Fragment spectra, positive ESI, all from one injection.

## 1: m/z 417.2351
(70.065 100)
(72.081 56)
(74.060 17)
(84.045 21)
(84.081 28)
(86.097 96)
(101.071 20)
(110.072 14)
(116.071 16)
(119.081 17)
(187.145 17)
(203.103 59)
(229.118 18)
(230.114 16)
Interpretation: C18H33N4O7+; most likely C18H32N4O7 as [M+H]+. No structure assigned. Retention time: 1.2 min.
Peaks:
70.065 = C4H8N+
72.081 = C4H10N+
74.060 = C3H8NO+
84.045 = C4H6NO+
84.081 = C5H10N+
86.097 = C5H12N+
101.071 = C4H9N2O+
110.072 = C5H8N3+
116.071 = C5H10NO2+
119.081 = C4H11N2O2+
187.145 = C9H19N2O2+
203.103 = C8H15N2O4+
229.118 = C10H17N2O4+
230.114 = C9H16N3O4+

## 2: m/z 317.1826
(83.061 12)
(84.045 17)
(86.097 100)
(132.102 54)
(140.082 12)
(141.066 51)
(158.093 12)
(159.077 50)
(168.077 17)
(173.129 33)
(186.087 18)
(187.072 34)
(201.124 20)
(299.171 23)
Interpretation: [M+H]+ of C13H24N4O5; a weak lead is Gln-Gly-Leu, CC(C)CC(NC(=O)CNC(=O)C(N)CCC(N)=O)C(=O)O or something close to it. Retention time: 0.9 min.
Peaks:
83.061 = C4H7N2+
84.045 = C4H6NO+
86.097 = C5H12N+
132.102 = C6H14NO2+
140.082 = C6H10N3O+
141.066 = C6H9N2O2+
158.093 = C6H12N3O2+
159.077 = C6H11N2O3+
168.077 = C7H10N3O2+
173.129 = C8H17N2O2+
186.087 = C7H12N3O3+
187.072 = C7H11N2O4+
201.124 = C9H17N2O3+
299.171 = C13H23N4O4+
Candidates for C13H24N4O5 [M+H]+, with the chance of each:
Gln-Gly-Leu, CC(C)CC(NC(=O)CNC(=O)C(N)CCC(N)=O)C(=O)O: 0.23
other: 0.77

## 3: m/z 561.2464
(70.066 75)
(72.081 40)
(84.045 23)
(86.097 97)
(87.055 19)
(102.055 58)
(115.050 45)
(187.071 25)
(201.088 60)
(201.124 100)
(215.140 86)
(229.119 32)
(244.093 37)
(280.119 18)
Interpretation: Fragments with one fitting formula: 115.050 C4H7N2O2+, 102.055 C4H8NO2+, 87.055 C3H7N2O+, 86.097 C5H12N+, 84.045 C4H6NO+, 72.081 C4H10N+, 70.066 C4H8N+. No confident formula. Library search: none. Retention time: 1.3 min.

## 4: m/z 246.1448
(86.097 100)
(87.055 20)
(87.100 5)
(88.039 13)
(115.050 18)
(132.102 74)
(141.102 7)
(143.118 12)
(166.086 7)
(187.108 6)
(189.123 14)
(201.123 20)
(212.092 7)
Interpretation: C10H20N3O4+; most likely C10H19N3O4 as [M+H]+. No structure assigned. Class: Carboxylic acids and derivatives. Retention time: 0.7 min.
Peaks:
86.097 = C5H12N+
87.055 = C3H7N2O+
88.039 = C3H6NO2+
115.050 = C4H7N2O2+
132.102 = C6H14NO2+
141.102 = C7H13N2O+
143.118 = C7H15N2O+
166.086 = C9H12NO2+
187.108 = C8H15N2O3+
189.123 = C8H17N2O3+
201.123 = C9H17N2O3+
Candidates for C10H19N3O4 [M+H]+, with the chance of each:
Asn-Leu, CC(C)CC(NC(=O)C(N)CC(N)=O)C(=O)O: 0.12
Asparaginyl-Isoleucine, CCC(C)C(NC(=O)C(N)CC(N)=O)C(=O)O: 0.04
other: 0.84

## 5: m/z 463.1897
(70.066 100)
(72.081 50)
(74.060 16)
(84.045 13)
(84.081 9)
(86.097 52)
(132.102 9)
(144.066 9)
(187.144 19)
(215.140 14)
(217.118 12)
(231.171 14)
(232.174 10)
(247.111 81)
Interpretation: Fragments with one fitting formula: 144.066 C6H10NO3+, 86.097 C5H12N+, 84.081 C5H10N+, 84.045 C4H6NO+, 74.060 C3H8NO+, 72.081 C4H10N+, 70.066 C4H8N+. Tentative formulas, best first: C23H31N2O6S+ (score 0.21, explains 100%). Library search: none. Retention time: 0.9 min.

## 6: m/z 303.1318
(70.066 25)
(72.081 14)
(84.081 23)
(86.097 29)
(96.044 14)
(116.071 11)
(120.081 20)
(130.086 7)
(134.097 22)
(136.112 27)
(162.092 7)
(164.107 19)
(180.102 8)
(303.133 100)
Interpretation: Fragments with one fitting formula: 136.112 C9H14N+, 134.097 C9H12N+, 120.081 C8H10N+, 116.071 C5H10NO2+, 86.097 C5H12N+, 84.081 C5H10N+, 72.081 C4H10N+, 70.066 C4H8N+. No confident formula. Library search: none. Retention time: 1.6 min.

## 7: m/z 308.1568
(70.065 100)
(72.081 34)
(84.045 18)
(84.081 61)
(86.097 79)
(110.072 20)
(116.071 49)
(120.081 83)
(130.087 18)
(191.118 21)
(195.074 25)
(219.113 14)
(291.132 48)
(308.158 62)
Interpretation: Ion formula probably C13H23N3NaO4+. The call may need more than this one scan. Retention time: 1.4 min.
Peaks:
70.065 = C4H8N+
72.081 = C4H10N+
84.045 = C4H6NO+
84.081 = C5H10N+
86.097 = C5H12N+
110.072 = C5H8N3+
116.071 = C5H10NO2+
120.081 = C8H10N+
130.087 = C6H12NO2+
191.118 = C11H15N2O+
195.074 = C7H12N2NaO3+
219.113 = C12H15N2O2+
291.132 = C13H20N2NaO4+
308.158 = C13H23N3NaO4+ precursor

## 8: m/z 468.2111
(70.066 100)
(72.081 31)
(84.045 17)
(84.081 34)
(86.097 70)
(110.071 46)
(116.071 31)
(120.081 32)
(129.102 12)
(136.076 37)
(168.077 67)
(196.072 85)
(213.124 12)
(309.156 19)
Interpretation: C20H30N5O8+; most likely C20H29N5O8 as [M+H]+. No structure assigned. Retention time: 2.0 min.
Peaks:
70.066 = C4H8N+
72.081 = C4H10N+
84.045 = C4H6NO+
84.081 = C5H10N+
86.097 = C5H12N+
110.071 = C5H8N3+
116.071 = C5H10NO2+
120.081 = C8H10N+
129.102 = C6H13N2O+
136.076 = C8H10NO+
168.077 = C7H10N3O2+
196.072 = C8H10N3O3+
213.124 = C10H17N2O3+

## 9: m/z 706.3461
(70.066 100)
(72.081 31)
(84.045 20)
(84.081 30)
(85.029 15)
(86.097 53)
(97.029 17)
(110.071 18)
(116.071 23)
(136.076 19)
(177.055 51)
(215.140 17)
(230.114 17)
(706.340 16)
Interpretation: Fragments with one fitting formula: 136.076 C8H10NO+, 116.071 C5H10NO2+, 97.029 C5H5O2+, 86.097 C5H12N+, 85.029 C4H5O2+, 84.081 C5H10N+, 84.045 C4H6NO+, 72.081 C4H10N+, 70.066 C4H8N+. No confident formula. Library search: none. Retention time: 1.9 min.

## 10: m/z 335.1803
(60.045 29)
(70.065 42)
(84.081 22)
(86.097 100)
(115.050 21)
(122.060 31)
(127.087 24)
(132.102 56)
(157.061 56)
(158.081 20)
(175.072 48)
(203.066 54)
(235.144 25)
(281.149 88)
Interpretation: Ion formula probably C14H27N2O7+. This scan alone may not settle the call. Retention time: 0.8 min.
Peaks:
60.045 = C2H6NO+
70.065 = C4H8N+
84.081 = C5H10N+
86.097 = C5H12N+
115.050 = C4H7N2O2+
122.060 = C7H8NO+
127.087 = C6H11N2O+
132.102 = C6H14NO2+
157.061 = C6H9N2O3+
158.081 = C7H12NO3+
175.072 = C6H11N2O4+
203.066 = C7H11N2O5+
235.144 = C13H19N2O2+
281.149 = C14H21N2O4+

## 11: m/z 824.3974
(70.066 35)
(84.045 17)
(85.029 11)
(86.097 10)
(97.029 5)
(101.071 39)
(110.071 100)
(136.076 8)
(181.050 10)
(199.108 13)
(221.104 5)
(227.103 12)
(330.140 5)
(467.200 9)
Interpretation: Fragments with one fitting formula: 136.076 C8H10NO+, 101.071 C4H9N2O+, 97.029 C5H5O2+, 86.097 C5H12N+, 85.029 C4H5O2+, 84.045 C4H6NO+, 70.066 C4H8N+. No confident formula. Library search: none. Retention time: 1.7 min.

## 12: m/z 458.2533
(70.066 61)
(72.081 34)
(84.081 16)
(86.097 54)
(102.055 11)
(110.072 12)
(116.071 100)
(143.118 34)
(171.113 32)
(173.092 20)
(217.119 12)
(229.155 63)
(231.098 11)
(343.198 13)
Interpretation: Fragments with one fitting formula: 143.118 C7H15N2O+, 116.071 C5H10NO2+, 102.055 C4H8NO2+, 86.097 C5H12N+, 84.081 C5H10N+, 72.081 C4H10N+, 70.066 C4H8N+. No confident formula. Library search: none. Retention time: 1.3 min.

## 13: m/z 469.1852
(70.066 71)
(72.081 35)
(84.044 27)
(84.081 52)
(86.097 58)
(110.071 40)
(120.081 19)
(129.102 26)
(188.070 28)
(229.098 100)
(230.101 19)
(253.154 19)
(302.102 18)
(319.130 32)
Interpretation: Fragments with one fitting formula: 120.081 C8H10N+, 110.071 C5H8N3+, 86.097 C5H12N+, 84.081 C5H10N+, 84.044 C4H6NO+, 72.081 C4H10N+, 70.066 C4H8N+. No confident formula. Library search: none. Retention time: 1.3 min.

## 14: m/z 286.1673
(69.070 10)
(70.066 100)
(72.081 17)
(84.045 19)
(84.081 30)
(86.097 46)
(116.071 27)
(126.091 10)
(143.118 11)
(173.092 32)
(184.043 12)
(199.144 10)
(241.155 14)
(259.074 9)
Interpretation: Fragments with one fitting formula: 86.097 C5H12N+, 84.081 C5H10N+, 84.045 C4H6NO+, 72.081 C4H10N+, 70.066 C4H8N+, 69.070 C5H9+. No confident formula. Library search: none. Retention time: 0.8 min.

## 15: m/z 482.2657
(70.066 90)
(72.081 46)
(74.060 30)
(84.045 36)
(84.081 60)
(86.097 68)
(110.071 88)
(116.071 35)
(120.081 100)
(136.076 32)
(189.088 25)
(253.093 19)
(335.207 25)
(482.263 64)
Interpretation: Fragments with one fitting formula: 136.076 C8H10NO+, 120.081 C8H10N+, 116.071 C5H10NO2+, 110.071 C5H8N3+, 86.097 C5H12N+, 84.081 C5H10N+, 84.045 C4H6NO+, 74.060 C3H8NO+, 72.081 C4H10N+, 70.066 C4H8N+. Tentative formulas, best first: C27H36N3O5+ (score 0.21, explains 92%). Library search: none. Retention time: 1.5 min.

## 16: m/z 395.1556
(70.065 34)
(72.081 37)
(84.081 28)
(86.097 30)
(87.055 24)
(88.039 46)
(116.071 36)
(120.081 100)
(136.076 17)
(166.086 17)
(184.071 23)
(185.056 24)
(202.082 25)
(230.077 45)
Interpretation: Likely Asn-Asp-Phe, NC(=O)CC(N)C(=O)NC(CC(=O)O)C(=O)NC(Cc1ccccc1)C(=O)O or a close isomer (C17H22N4O7, [M+H]+). Retention time: 1.2 min.
Peaks:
70.065 = C4H8N+
72.081 = C4H10N+
84.081 = C5H10N+
86.097 = C5H12N+
87.055 = C3H7N2O+
88.039 = C3H6NO2+
116.071 = C5H10NO2+
120.081 = C8H10N+
136.076 = C8H10NO+
166.086 = C9H12NO2+
184.071 = C7H10N3O3+
185.056 = C7H9N2O4+
202.082 = C7H12N3O4+
230.077 = C8H12N3O5+
Candidates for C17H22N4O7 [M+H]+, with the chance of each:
Asn-Asp-Phe, NC(=O)CC(N)C(=O)NC(CC(=O)O)C(=O)NC(Cc1ccccc1)C(=O)O: 0.72
Asp-Asn-Phe, NC(=O)CC(NC(=O)C(N)CC(=O)O)C(=O)NC(Cc1ccccc1)C(=O)O: 0.03
other: 0.25

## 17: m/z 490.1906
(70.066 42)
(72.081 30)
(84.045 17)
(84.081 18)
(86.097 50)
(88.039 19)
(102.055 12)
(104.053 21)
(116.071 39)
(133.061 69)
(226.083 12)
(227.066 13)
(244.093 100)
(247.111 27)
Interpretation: Fragments with one fitting formula: 116.071 C5H10NO2+, 102.055 C4H8NO2+, 88.039 C3H6NO2+, 86.097 C5H12N+, 84.081 C5H10N+, 84.045 C4H6NO+, 72.081 C4H10N+, 70.066 C4H8N+. No confident formula. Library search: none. Retention time: 1.5 min.

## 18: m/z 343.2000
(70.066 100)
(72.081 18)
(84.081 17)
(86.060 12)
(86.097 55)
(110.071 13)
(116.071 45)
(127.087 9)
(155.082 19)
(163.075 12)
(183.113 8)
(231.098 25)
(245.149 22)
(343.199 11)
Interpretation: [M+H]+ of C15H26N4O5; a weak lead is Leu-Asn-Pro, CC(C)CC(N)C(=O)NC(CC(N)=O)C(=O)N1CCCC1C(=O)O or something close to it. Retention time: 1.0 min.
Peaks:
70.066 = C4H8N+
72.081 = C4H10N+
84.081 = C5H10N+
86.060 = C4H8NO+
86.097 = C5H12N+
110.071 = C5H8N3+
116.071 = C5H10NO2+
127.087 = C6H11N2O+
155.082 = C7H11N2O2+
163.075 = C10H11O2+
183.113 = C9H15N2O2+
231.098 = C9H15N2O5+
245.149 = C11H21N2O4+
343.199 = C15H27N4O5+ precursor
Candidates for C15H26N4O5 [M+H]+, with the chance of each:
Leu-Asn-Pro, CC(C)CC(N)C(=O)NC(CC(N)=O)C(=O)N1CCCC1C(=O)O: 0.11
Ile-Asn-Pro, CCC(C)C(N)C(=O)NC(CC(N)=O)C(=O)N1CCCC1C(=O)O: 0.06
other: 0.83

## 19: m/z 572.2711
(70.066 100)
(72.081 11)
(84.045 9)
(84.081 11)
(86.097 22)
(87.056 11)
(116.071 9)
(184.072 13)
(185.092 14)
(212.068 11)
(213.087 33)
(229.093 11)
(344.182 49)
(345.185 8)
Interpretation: Fragments with one fitting formula: 116.071 C5H10NO2+, 87.056 C3H7N2O+, 86.097 C5H12N+, 84.081 C5H10N+, 84.045 C4H6NO+, 72.081 C4H10N+, 70.066 C4H8N+. No confident formula. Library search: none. Retention time: 1.6 min.

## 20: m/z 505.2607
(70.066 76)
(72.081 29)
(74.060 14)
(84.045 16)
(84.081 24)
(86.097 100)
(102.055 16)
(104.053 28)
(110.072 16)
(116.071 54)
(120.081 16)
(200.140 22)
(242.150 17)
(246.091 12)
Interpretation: Fragments with one fitting formula: 120.081 C8H10N+, 116.071 C5H10NO2+, 102.055 C4H8NO2+, 86.097 C5H12N+, 84.081 C5H10N+, 84.045 C4H6NO+, 74.060 C3H8NO+, 72.081 C4H10N+, 70.066 C4H8N+. No confident formula. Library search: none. Retention time: 1.9 min.

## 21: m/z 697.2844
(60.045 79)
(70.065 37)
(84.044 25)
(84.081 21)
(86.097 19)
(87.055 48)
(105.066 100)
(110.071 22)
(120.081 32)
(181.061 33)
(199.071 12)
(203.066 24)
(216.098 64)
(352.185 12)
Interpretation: Fragments with one fitting formula: 120.081 C8H10N+, 105.066 C3H9N2O2+, 87.055 C3H7N2O+, 86.097 C5H12N+, 84.081 C5H10N+, 84.044 C4H6NO+, 70.065 C4H8N+, 60.045 C2H6NO+. No confident formula. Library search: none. Retention time: 1.5 min.

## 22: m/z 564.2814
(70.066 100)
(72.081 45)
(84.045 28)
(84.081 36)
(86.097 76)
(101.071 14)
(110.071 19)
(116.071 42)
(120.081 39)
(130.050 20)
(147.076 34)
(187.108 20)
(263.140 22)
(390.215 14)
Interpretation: Fragments with one fitting formula: 147.076 C5H11N2O3+, 130.050 C5H8NO3+, 120.081 C8H10N+, 116.071 C5H10NO2+, 101.071 C4H9N2O+, 86.097 C5H12N+, 84.081 C5H10N+, 84.045 C4H6NO+, 72.081 C4H10N+, 70.066 C4H8N+. No confident formula. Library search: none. Retention time: 1.9 min.

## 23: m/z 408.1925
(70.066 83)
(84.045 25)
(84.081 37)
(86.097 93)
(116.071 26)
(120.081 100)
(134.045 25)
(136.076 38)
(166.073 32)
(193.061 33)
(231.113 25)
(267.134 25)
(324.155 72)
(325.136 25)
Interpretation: Fragments with one fitting formula: 120.081 C8H10N+, 116.071 C5H10NO2+, 86.097 C5H12N+, 84.081 C5H10N+, 84.045 C4H6NO+, 70.066 C4H8N+. No confident formula. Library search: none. Retention time: 0.8 min.

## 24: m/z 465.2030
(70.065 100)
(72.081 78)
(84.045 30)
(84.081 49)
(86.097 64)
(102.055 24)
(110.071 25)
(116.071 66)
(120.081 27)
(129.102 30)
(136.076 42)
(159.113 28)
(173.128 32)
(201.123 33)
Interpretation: Fragments with one fitting formula: 120.081 C8H10N+, 116.071 C5H10NO2+, 102.055 C4H8NO2+, 86.097 C5H12N+, 84.081 C5H10N+, 84.045 C4H6NO+, 72.081 C4H10N+, 70.065 C4H8N+. Tentative formulas, best first: C26H29N2O6+ (score 0.31, explains 92%). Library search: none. Retention time: 1.5 min.

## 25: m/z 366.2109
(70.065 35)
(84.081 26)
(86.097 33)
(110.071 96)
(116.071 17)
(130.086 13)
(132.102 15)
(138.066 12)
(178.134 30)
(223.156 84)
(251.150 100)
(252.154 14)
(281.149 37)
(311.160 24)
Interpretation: [M+H]+ of C17H27N5O4; a weak lead is CC(C)CC(N)C(=O)NC(Cc1cnc[nH]1)C(=O)N1CCCC1C(=O)O or something close to it. Retention time: 0.7 min.
Peaks:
70.065 = C4H8N+
84.081 = C5H10N+
86.097 = C5H12N+
110.071 = C5H8N3+
116.071 = C5H10NO2+
130.086 = C6H12NO2+
132.102 = C6H14NO2+
138.066 = C6H8N3O+
178.134 = C10H16N3+
223.156 = C11H19N4O+
251.150 = C12H19N4O2+
281.149 = C14H21N2O4+
311.160 = C13H21N5O4+•

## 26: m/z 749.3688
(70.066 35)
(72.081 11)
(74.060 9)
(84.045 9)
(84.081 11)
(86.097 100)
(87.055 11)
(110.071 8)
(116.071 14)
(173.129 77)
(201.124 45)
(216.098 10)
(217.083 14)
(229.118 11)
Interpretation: Tentative formulas, best first: C29H57N4O18+ (score 0.88, explains 100%). If C29H57N4O18+: assigned ions: 229.118 C10H17N2O4+, 217.083 C8H13N2O5+, 216.098 C8H14N3O4+, 201.124 C9H17N2O3+, 173.129 C8H17N2O2+, 116.071 C5H10NO2+, 110.071 C5H8N3+, 87.055 C3H7N2O+, 86.097 C5H12N+, 84.081 C5H10N+, 84.045 C4H6NO+, 74.060 C3H8NO+, 72.081 C4H10N+, 70.066 C4H8N+. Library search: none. Retention time: 2.0 min.

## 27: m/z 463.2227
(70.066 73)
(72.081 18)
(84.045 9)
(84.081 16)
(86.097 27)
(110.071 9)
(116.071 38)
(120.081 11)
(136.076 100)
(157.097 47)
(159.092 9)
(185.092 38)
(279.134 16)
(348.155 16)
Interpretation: Fragments with one fitting formula: 159.092 C10H11N2+, 157.097 C7H13N2O2+, 120.081 C8H10N+, 116.071 C5H10NO2+, 86.097 C5H12N+, 84.081 C5H10N+, 84.045 C4H6NO+, 72.081 C4H10N+, 70.066 C4H8N+. Tentative formulas, best first: C19H35N4O7S+ (score 0.08, explains 100%). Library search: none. Retention time: 1.7 min.

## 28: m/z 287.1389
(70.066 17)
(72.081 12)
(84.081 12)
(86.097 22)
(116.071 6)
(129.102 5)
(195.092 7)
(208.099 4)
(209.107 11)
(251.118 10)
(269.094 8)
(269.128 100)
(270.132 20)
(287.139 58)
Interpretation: Ion formula probably C16H19N2O3+. This scan alone may not settle the call. Retention time: 2.0 min.
Peaks:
70.066 = C4H8N+
72.081 = C4H10N+
84.081 = C5H10N+
86.097 = C5H12N+
116.071 = C5H10NO2+
129.102 = C6H13N2O+
195.092 = C13H11N2+
209.107 = C14H13N2+
251.118 = C16H15N2O+
269.128 = C16H17N2O2+
287.139 = C16H19N2O3+ precursor

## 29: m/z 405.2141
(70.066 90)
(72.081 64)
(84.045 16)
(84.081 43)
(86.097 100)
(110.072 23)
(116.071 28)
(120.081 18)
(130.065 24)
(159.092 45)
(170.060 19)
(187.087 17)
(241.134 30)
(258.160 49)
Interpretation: [M+H]+ of C20H28N4O5; a weak lead is CCC(C)C(NC(=O)C(N)Cc1c[nH]c2ccccc12)C(=O)NC(CO)C(=O)O or something close to it. Class: Polypeptides. Retention time: 2.0 min.
Peaks:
70.066 = C4H8N+
72.081 = C4H10N+
84.045 = C4H6NO+
84.081 = C5H10N+
86.097 = C5H12N+
110.072 = C5H8N3+
116.071 = C5H10NO2+
120.081 = C8H10N+
130.065 = C9H8N+
159.092 = C10H11N2+
170.060 = C11H8NO+
187.087 = C11H11N2O+
241.134 = C15H17N2O+
258.160 = C15H20N3O+
Candidates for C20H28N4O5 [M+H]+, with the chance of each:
CCC(C)C(NC(=O)C(N)Cc1c[nH]c2ccccc12)C(=O)NC(CO)C(=O)O: 0.14
CC(C)CC(NC(=O)C(N)Cc1c[nH]c2ccccc12)C(=O)NC(CO)C(=O)O: 0.05
other: 0.81

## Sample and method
Organism or sample type: Mus musculus
Mass spectrometer: QExactive
Preparation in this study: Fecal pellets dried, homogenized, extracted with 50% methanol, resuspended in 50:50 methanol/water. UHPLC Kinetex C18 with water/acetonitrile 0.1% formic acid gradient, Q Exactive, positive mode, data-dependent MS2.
Sample metadata: time: 2 weeks; strain: DBA/2J; material: feces
Dataset: Mouse Paroxetine administration
